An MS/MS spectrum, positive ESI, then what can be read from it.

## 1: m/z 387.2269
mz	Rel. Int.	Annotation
313.108	8.3
263.088	10.3
257.993	10.6
242.101	13.2	C11H16NO5+
241.088	18.5
227.011	9.9
201.080	8.3
193.134	7.6	C11H17N2O+
187.106	100.0	C8H15N2O3+
181.137	10.3
178.054	8.6
173.130	59.6	C8H17N2O2+
158.058	8.9
148.060	9.9	C5H10NO4+
142.095	8.3
140.066	9.3
133.058	7.6
130.046	7.3
111.060	7.9
110.102	11.6
101.066	10.3
86.094	9.9
ID: C17H31N4O6+; most likely C17H30N4O6 as [M+H]+. No structure assigned. This scan alone may not settle the call. RT = 0.7 min.
Ranked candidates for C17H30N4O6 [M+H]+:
- 7% CCC(C)C(NC(=O)C(N)CO)C(=O)N1CCCC1C(=O)NC(C)C(=O)O (in silico)
- 6% CC(C)CC(NC(=O)C(N)CO)C(=O)N1CCCC1C(=O)NC(C)C(=O)O (in silico)
- 3% CC(NC(=O)C1CCCN1C(=O)C(NC(=O)C(N)C(C)O)C(C)C)C(=O)O (in silico)
- 84% not listed

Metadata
Organism or sample type: Pseudomonas aeruginosa
MS platform: microTOF LC
Run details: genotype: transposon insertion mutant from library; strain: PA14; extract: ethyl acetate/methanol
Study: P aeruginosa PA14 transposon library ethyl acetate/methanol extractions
Tags: proteomics
Repository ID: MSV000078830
